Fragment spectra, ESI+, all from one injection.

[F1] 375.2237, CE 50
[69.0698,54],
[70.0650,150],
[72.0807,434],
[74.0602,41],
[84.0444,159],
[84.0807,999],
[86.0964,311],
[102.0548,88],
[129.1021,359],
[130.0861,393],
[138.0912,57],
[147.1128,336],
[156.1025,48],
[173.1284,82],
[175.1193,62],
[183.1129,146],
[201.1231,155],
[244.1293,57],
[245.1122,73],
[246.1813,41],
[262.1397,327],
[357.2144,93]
Ion C16H31N4O6+, likely [M+H]+ of C16H30N4O6; structure open. RT 12.0 min.
Peaks:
- 262.1397: C10H20N3O5+
- 246.1813: C11H24N3O3+
- 245.1122: C10H17N2O5+
- 244.1293: C10H18N3O4+
- 201.1231: C9H17N2O3+
- 183.1129: C9H15N2O2+
- 175.1193: C6H15N4O2+
- 173.1284: C8H17N2O2+
- 156.1025: C8H14NO2+
- 147.1128: C6H15N2O2+
- 138.0912: C8H12NO+
- 130.0861: C6H12NO2+
- 129.1021: C6H13N2O+
- 102.0548: C4H8NO2+
- 86.0964: C5H12N+
- 84.0807: C5H10N+
- 84.0444: C4H6NO+
- 74.0602: C3H8NO+
- 72.0807: C4H10N+
- 70.0650: C4H8N+
- 69.0698: C5H9+
Possible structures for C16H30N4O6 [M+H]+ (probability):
- isoleucylaspartyllysine, CCC(C)C(N)C(=O)NC(CC(=O)O)C(=O)NC(CCCCN)C(=O)O: 0.24
- leucylaspartyllysine, CC(C)CC(N)C(=O)NC(CC(=O)O)C(=O)NC(CCCCN)C(=O)O: 0.07
- not listed: 0.69

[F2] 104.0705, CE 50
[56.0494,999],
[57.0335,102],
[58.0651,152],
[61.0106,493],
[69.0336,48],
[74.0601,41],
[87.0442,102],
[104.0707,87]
Ion C4H10NO2+, likely [M+H]+ of C4H9NO2; structure open. RT 12.0 min.
Peaks:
- 104.0707: precursor
- 87.0442: C4H7O2+
- 74.0601: C3H8NO+
- 69.0336: C4H5O+
- 58.0651: C3H8N+
- 57.0335: C3H5O+
- 56.0494: C3H6N+
Possible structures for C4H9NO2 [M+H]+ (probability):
- (3-aminooxetan-3-yl)methanol, NC1(CO)COC1: 0.11
- not listed: 0.89

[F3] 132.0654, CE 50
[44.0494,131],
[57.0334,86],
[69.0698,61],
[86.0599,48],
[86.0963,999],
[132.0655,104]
Ion formula C5H10NO3+; adduct and structure open. Much of the strong signal is not assigned to this ion. The spectrum may be mixed. RT 12.0 min.

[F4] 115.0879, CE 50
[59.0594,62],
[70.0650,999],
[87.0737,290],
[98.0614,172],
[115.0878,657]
Precursor loses NH3 to 98.0614. Small ions: 70.0650 C4H8N+. Commonly read as 70.0650 (proline immonium), though other structures fit. RT 12.0 min.

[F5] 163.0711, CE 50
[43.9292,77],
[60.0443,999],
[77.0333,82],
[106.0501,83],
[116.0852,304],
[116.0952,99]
Ion C5H11N2O4+, likely [M+H]+ of C5H10N2O4; structure open. RT 12.0 min.
Peaks:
- 106.0501: C3H8NO3+
- 60.0443: C2H6NO+
Possible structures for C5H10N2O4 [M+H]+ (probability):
- Glycyl-serine, NCC(=O)NC(CO)C(=O)O: 0.06
- Serylglycine, NC(CO)C(=O)NCC(=O)O: 0.04
- not listed: 0.90

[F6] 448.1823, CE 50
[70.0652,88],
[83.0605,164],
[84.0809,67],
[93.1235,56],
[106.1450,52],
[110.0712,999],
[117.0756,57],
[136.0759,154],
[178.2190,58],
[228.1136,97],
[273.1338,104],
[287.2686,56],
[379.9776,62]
[M+H]+ of C20H25N5O7; a weak lead is NC(Cc1cnc[nH]1)C(=O)NC(Cc1ccc(O)cc1)C(=O)NC(CCC(=O)O)C(=O)O or something close to it. Class: Polypeptides. RT 12.0 min.
Peaks:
- 228.1136: C13H14N3O+
- 136.0759: C8H10NO+
- 110.0712: C5H8N3+
- 84.0809: C5H10N+
- 83.0605: C4H7N2+
- 70.0652: C4H8N+
Possible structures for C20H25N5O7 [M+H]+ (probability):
- NC(Cc1cnc[nH]1)C(=O)NC(Cc1ccc(O)cc1)C(=O)NC(CCC(=O)O)C(=O)O: 0.66
- not listed: 0.34

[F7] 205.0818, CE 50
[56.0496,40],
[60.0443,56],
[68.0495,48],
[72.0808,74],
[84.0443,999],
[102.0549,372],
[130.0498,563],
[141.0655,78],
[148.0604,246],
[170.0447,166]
[M+H]+ of C7H12N2O5; a weak lead is glycyl-glutamate, NCC(=O)NC(CCC(=O)O)C(=O)O or something close to it. Class: Carboxylic acids and derivatives. RT 12.0 min.
Peaks:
- 170.0447: C7H8NO4+
- 148.0604: C5H10NO4+
- 141.0655: C6H9N2O2+
- 130.0498: C5H8NO3+
- 102.0549: C4H8NO2+
- 84.0443: C4H6NO+
- 72.0808: C4H10N+
- 68.0495: C4H6N+
- 60.0443: C2H6NO+
- 56.0496: C3H6N+
Possible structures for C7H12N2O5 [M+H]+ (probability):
- glycyl-glutamate, NCC(=O)NC(CCC(=O)O)C(=O)O: 0.69
- not listed: 0.31

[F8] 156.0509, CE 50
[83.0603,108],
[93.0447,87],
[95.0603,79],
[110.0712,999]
No confident match or formula. The spectrum may be mixed. RT 12.0 min.

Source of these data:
Mass spectrometer: Thermo Orbitrap Exploris 240
Run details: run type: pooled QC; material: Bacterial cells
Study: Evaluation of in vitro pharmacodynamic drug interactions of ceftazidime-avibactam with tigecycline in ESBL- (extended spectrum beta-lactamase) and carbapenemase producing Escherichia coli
